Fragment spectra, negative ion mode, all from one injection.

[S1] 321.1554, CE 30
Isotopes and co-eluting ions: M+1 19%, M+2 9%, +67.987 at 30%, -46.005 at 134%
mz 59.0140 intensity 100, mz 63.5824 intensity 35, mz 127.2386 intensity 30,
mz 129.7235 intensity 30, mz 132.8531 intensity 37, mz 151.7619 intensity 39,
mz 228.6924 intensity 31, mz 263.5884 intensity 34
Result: Tentative composition C14H25O8-. Some main peaks are unassigned, so the spectrum may be mixed. Elutes at 20.0 min.

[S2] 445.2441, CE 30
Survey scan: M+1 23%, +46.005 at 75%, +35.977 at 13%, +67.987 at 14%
mz 53.4446 intensity 25, mz 59.0140 intensity 100 = C2H3O2-, mz 59.8016 intensity 26,
mz 103.6276 intensity 29, mz 105.2549 intensity 27, mz 231.0882 intensity 30 = C10H15O6-
Result: Tentative composition C22H37O9-. A better scan would help confirm this. Estimated probability 0.89. Elutes at 20.0 min.

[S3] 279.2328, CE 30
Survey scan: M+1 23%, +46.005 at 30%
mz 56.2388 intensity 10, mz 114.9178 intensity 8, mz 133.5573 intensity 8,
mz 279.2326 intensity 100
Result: Composition C18H31O2-; not identified further. May be an in-source fragment. Elutes at 20.0 min.

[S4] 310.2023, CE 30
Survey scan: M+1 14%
mz 61.9889 intensity 27, mz 98.0250 intensity 100 = C4H4NO2-, mz 107.8653 intensity 25,
mz 169.1438 intensity 29, mz 177.0519 intensity 25
Result: Tentative composition C17H28NO4-. Estimated probability 0.53. Elutes at 20.0 min.

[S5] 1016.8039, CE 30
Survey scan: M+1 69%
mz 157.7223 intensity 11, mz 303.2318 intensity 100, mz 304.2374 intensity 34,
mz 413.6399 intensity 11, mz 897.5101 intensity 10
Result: Tentative composition C61H111NO8P-. Elutes at 20.0 min.

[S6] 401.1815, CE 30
mz 59.0139 intensity 100 = C2H3O2-, mz 86.0023 intensity 27, mz 110.9338 intensity 22,
mz 228.0088 intensity 24
Result: Tentative composition C19H29O9-. Estimated probability 0.60. The spectrum may be mixed. Elutes at 20.0 min.

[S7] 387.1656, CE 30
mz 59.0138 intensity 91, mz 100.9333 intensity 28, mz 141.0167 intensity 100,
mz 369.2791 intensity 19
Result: Tentative composition C18H27O9-. Some main peaks are unassigned, so the spectrum may be mixed. The spectrum may be mixed. Elutes at 20.0 min.

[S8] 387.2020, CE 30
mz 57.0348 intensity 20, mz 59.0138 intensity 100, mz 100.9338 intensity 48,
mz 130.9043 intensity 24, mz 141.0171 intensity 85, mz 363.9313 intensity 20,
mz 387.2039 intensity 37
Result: Tentative composition C19H31O8-. A better scan would help confirm this. Some main peaks are unassigned, so the spectrum may be mixed. The spectrum may be mixed. Elutes at 20.0 min.

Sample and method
Organism: Caenorhabditis elegans
Instrument: Thermo Orbitrap ID-X Tribrid
Medium: NGM plates with OP50, 51 mM NaCl
Time: day 1 adult
Material: whole worms (day 1 adults)
Method: negative mode lipidomics, C18
Genotype: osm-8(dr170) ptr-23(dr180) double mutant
This injection: sample source: C.Elegans tissue
Dataset: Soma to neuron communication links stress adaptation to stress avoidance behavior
